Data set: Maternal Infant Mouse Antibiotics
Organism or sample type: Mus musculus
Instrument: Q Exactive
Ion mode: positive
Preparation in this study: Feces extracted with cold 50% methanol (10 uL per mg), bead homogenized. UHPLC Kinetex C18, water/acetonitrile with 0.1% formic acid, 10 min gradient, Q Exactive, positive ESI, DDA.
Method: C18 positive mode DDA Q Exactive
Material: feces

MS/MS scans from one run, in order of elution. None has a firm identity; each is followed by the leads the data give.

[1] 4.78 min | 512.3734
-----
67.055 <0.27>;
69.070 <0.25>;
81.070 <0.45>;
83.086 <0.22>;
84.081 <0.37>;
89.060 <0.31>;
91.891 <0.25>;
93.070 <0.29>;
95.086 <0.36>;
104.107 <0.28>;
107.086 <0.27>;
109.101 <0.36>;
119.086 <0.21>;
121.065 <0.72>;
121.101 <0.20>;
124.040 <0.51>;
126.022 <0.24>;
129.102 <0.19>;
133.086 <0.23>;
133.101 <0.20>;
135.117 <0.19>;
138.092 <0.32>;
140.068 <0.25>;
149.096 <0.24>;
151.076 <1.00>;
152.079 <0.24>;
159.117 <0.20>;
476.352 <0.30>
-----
Ion formula probably C32H50NO4+.
Peaks:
- 67.055 C5H7+
- 69.070 C5H9+
- 81.070 C6H9+
- 83.086 C6H11+
- 84.081 C5H10N+
- 93.070 C7H9+
- 95.086 C7H11+
- 104.107 C5H14NO+
- 107.086 C8H11+
- 109.101 C8H13+
- 119.086 C9H11+
- 121.065 C8H9O+
- 124.040 C6H6NO2+
- 133.101 C10H13+
- 135.117 C10H15+
- 138.092 C8H12NO+
- 149.096 C10H13O+
- 151.076 C9H11O2+
- 159.117 C12H15+
- 476.352 C32H46NO2+

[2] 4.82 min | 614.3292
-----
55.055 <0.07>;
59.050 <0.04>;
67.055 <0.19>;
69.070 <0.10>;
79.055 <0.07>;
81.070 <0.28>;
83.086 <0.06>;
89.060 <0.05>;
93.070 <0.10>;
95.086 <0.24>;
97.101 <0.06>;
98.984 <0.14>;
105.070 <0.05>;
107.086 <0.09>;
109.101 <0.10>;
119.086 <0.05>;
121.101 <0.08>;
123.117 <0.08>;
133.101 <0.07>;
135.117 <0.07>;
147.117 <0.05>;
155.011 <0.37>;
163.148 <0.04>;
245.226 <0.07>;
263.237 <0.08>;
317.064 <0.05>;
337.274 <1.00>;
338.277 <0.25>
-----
Tentatively the lipid LPI 18:2 (C27H49O12P, [M+NH4]+).
Peaks:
- 55.055 C4H7+
- 59.050 C3H7O+
- 67.055 C5H7+
- 69.070 C5H9+
- 79.055 C6H7+
- 81.070 C6H9+
- 83.086 C6H11+
- 89.060 C4H9O2+
- 93.070 C7H9+
- 95.086 C7H11+
- 97.101 C7H13+
- 98.984 H4O4P+
- 105.070 C8H9+
- 107.086 C8H11+
- 109.101 C8H13+
- 119.086 C9H11+
- 123.117 C9H15+
- 133.101 C10H13+
- 135.117 C10H15+
- 147.117 C11H15+
- 155.011 C3H8O5P+
- 163.148 C12H19+
- 245.226 C18H29+
- 263.237 C18H31O+
- 317.064 C9H18O10P+
- 337.274 C21H37O3+

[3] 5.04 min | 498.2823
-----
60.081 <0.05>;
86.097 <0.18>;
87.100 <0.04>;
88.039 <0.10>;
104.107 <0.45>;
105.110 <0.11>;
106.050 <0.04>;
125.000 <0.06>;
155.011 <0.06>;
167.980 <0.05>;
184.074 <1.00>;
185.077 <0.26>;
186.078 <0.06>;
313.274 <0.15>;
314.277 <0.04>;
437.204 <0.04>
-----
Tentatively the lipid LPS 16:0 (C22H44NO9P, [M+H]+).
Peaks:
- 60.081 C3H10N+
- 86.097 C5H12N+
- 88.039 C3H6NO2+
- 104.107 C5H14NO+
- 106.050 C3H8NO3+
- 125.000 C2H6O4P+
- 155.011 C3H8O5P+
- 184.074 C5H15NO4P+
- 313.274 C19H37O3+

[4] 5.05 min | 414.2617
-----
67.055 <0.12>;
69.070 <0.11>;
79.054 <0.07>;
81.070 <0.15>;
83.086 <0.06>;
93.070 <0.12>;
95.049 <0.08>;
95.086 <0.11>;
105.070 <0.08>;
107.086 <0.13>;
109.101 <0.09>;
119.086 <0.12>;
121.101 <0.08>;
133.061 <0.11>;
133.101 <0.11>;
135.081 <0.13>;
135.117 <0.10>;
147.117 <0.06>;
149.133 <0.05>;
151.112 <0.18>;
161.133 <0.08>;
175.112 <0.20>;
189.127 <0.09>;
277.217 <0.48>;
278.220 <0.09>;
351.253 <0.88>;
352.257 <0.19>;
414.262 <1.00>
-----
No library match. Ranked ion formulas (unconfirmed): C18H41NO7P+, score 0.10. By mass alone: 161.133 C12H17+, 151.112 C10H15O+, 149.133 C11H17+, 147.117 C11H15+, 135.117 C10H15+, 135.081 C9H11O+, 133.101 C10H13+, 119.086 C9H11+, 109.101 C8H13+, 107.086 C8H11+, 105.070 C8H9+, 95.086 C7H11+, 95.049 C6H7O+, 93.070 C7H9+, 83.086 C6H11+, 81.070 C6H9+, 79.054 C6H7+, 69.070 C5H9+, 67.055 C5H7+.

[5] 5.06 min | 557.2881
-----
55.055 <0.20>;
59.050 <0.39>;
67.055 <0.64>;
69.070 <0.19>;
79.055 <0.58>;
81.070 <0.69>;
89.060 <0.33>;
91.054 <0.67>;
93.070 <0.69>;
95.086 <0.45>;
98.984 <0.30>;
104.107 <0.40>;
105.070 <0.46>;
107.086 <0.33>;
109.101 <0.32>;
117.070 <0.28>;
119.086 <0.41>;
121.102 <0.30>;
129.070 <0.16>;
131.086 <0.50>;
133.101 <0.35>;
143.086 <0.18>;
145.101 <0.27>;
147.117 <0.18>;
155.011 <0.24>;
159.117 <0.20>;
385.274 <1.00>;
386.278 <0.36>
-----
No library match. Formula: undetermined. By mass alone: 159.117 C12H15+, 147.117 C11H15+, 145.101 C11H13+, 143.086 C11H11+, 133.101 C10H13+, 131.086 C10H11+, 129.070 C10H9+, 119.086 C9H11+, 117.070 C9H9+, 109.101 C8H13+, 107.086 C8H11+, 105.070 C8H9+, 104.107 C5H14NO+, 95.086 C7H11+, 93.070 C7H9+, 91.054 C7H7+, 89.060 C4H9O2+, 81.070 C6H9+, 79.055 C6H7+, 69.070 C5H9+, 67.055 C5H7+, 59.050 C3H7O+, 55.055 C4H7+.

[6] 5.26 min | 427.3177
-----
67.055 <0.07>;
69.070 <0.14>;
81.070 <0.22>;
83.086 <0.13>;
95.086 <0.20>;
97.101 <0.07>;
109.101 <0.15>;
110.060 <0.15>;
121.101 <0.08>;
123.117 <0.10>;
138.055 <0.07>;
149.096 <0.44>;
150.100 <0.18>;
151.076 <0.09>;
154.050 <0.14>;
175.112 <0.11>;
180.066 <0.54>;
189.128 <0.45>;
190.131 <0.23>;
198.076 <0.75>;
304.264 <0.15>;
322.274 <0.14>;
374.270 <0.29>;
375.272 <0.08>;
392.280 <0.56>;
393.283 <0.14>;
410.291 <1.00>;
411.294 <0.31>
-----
Ion formula probably C23H43N2O5+. This ion alone may not settle the call.
Peaks:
- 67.055 C5H7+
- 69.070 C5H9+
- 81.070 C6H9+
- 83.086 C6H11+
- 95.086 C7H11+
- 97.101 C7H13+
- 109.101 C8H13+
- 110.060 C6H8NO+
- 123.117 C9H15+
- 138.055 C7H8NO2+
- 149.096 C10H13O+
- 151.076 C9H11O2+
- 154.050 C7H8NO3+
- 175.112 C12H15O+
- 180.066 C9H10NO3+
- 189.128 C13H17O+
- 198.076 C9H12NO4+
- 304.264 C20H34NO+
- 322.274 C20H36NO2+
- 374.270 C23H36NO3+
- 392.280 C23H38NO4+
- 410.291 C23H40NO5+

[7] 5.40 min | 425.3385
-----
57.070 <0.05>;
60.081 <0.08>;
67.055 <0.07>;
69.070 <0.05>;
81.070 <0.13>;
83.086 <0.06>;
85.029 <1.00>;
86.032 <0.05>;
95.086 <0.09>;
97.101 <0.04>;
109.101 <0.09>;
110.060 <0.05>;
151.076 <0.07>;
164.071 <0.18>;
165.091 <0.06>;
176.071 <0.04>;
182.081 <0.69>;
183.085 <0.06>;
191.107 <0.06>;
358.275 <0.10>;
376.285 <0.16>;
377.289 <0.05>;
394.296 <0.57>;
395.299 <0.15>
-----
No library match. Ranked ion formulas (unconfirmed): C24H45N2O4+, score 0.40. Losses from the precursor: CH5N to 394.296. By mass alone: 165.091 C10H13O2+, 151.076 C9H11O2+, 109.101 C8H13+, 95.086 C7H11+, 85.029 C4H5O2+, 83.086 C6H11+, 81.070 C6H9+, 69.070 C5H9+, 67.055 C5H7+, 60.081 C3H10N+.

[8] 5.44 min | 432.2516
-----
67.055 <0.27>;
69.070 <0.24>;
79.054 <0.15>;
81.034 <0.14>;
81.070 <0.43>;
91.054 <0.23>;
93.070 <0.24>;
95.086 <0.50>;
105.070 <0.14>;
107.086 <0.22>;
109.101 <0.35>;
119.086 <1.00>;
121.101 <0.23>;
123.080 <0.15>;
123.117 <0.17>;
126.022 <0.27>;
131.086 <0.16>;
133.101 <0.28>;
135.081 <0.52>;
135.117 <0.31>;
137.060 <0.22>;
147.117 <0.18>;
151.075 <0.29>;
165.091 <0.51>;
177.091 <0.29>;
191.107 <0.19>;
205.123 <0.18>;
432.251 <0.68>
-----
Ion formula probably C23H39KNO4+. This ion alone may not settle the call.
Peaks:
- 67.055 C5H7+
- 69.070 C5H9+
- 79.054 C6H7+
- 81.034 C5H5O+
- 81.070 C6H9+
- 91.054 C7H7+
- 93.070 C7H9+
- 95.086 C7H11+
- 105.070 C8H9+
- 107.086 C8H11+
- 109.101 C8H13+
- 119.086 C9H11+
- 123.080 C8H11O+
- 123.117 C9H15+
- 131.086 C10H11+
- 133.101 C10H13+
- 135.081 C9H11O+
- 135.117 C10H15+
- 137.060 C8H9O2+
- 147.117 C11H15+
- 151.075 C9H11O2+
- 165.091 C10H13O2+
- 177.091 C11H13O2+
- 191.107 C12H15O2+
- 205.123 C13H17O2+
- 432.251 C23H39KNO4+ (precursor)

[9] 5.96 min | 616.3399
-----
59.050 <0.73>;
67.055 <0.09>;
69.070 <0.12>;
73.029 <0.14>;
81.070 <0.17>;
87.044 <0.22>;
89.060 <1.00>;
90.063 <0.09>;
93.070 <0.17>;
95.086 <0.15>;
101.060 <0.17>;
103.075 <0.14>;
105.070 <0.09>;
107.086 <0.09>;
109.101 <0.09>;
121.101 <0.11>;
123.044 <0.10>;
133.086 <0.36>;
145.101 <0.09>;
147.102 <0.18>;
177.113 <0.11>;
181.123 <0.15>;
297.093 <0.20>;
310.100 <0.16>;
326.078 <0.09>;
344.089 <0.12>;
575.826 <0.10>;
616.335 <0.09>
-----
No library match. Formula: undetermined. By mass alone: 147.102 C7H15O3+, 145.101 C11H13+, 133.086 C6H13O3+, 123.044 C7H7O2+, 109.101 C8H13+, 107.086 C8H11+, 105.070 C8H9+, 103.075 C5H11O2+, 101.060 C5H9O2+, 95.086 C7H11+, 93.070 C7H9+, 89.060 C4H9O2+, 87.044 C4H7O2+, 81.070 C6H9+, 73.029 C3H5O2+, 69.070 C5H9+, 67.055 C5H7+, 59.050 C3H7O+.

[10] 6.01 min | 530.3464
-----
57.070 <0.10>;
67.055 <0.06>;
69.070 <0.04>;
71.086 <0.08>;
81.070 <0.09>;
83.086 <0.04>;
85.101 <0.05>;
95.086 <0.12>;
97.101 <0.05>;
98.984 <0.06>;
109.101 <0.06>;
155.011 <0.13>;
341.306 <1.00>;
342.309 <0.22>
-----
Likely the lipid LPG 18:0 (C24H49O9P, [M+NH4]+). This ion alone may not settle the call.
Peaks:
- 57.070 C4H9+
- 67.055 C5H7+
- 69.070 C5H9+
- 71.086 C5H11+
- 81.070 C6H9+
- 83.086 C6H11+
- 85.101 C6H13+
- 95.086 C7H11+
- 97.101 C7H13+
- 98.984 H4O4P+
- 109.101 C8H13+
- 155.011 C3H8O5P+
- 341.306 C21H41O3+

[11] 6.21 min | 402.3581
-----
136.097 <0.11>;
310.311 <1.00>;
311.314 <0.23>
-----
Ion formula probably C23H48NO4+.
Peaks:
- 136.097 C5H14NO3+
- 310.311 C20H40NO+

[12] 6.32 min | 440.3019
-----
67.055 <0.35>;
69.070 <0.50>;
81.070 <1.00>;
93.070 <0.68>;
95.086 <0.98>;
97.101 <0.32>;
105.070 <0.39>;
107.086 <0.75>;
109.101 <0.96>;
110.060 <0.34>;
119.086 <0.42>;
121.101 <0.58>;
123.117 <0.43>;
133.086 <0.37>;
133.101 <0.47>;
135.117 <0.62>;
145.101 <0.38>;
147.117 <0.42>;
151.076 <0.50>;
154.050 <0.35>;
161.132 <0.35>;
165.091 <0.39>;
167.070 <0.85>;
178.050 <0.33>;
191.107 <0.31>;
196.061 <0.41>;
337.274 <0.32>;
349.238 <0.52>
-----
Ion formula probably C24H42NO6+. This ion alone may not settle the call.
Peaks:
- 67.055 C5H7+
- 69.070 C5H9+
- 81.070 C6H9+
- 93.070 C7H9+
- 95.086 C7H11+
- 97.101 C7H13+
- 105.070 C8H9+
- 107.086 C8H11+
- 109.101 C8H13+
- 110.060 C6H8NO+
- 119.086 C9H11+
- 123.117 C9H15+
- 133.101 C10H13+
- 135.117 C10H15+
- 145.101 C11H13+
- 147.117 C11H15+
- 151.076 C9H11O2+
- 154.050 C7H8NO3+
- 161.132 C12H17+
- 165.091 C10H13O2+
- 167.070 C9H11O3+
- 178.050 C9H8NO3+
- 191.107 C12H15O2+
- 196.061 C9H10NO4+
- 337.274 C21H37O3+
- 349.238 C21H33O4+

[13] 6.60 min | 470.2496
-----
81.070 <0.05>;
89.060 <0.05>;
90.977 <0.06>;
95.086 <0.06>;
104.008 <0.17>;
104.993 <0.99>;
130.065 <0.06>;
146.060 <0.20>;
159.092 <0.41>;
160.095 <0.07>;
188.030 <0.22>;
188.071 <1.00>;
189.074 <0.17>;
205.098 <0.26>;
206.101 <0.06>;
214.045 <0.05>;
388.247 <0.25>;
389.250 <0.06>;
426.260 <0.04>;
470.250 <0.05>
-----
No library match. Formula: undetermined. By mass alone: 159.092 C10H11N2+, 130.065 C9H8N+, 95.086 C7H11+, 89.060 C4H9O2+.

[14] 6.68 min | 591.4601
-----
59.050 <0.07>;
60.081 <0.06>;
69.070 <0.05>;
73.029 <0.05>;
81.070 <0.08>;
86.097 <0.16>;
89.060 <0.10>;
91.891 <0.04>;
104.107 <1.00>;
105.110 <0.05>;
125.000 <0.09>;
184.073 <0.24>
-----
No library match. Formula: undetermined. By mass alone: 104.107 C5H14NO+, 89.060 C4H9O2+, 86.097 C5H12N+, 81.070 C6H9+, 73.029 C3H5O2+, 60.081 C3H10N+, 59.050 C3H7O+.

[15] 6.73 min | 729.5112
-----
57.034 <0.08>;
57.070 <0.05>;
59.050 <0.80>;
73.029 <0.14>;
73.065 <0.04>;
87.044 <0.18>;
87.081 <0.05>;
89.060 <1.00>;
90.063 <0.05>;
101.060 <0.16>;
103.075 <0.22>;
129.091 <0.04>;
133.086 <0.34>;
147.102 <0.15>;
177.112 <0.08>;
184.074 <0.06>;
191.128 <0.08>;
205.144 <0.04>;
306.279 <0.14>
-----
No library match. Ranked ion formulas (unconfirmed): C35H73N2O13+, score 0.08. By mass alone: 147.102 C7H15O3+, 133.086 C6H13O3+, 103.075 C5H11O2+, 101.060 C5H9O2+, 89.060 C4H9O2+, 87.081 C5H11O+, 87.044 C4H7O2+, 73.029 C3H5O2+, 59.050 C3H7O+, 57.070 C4H9+, 57.034 C3H5O+.
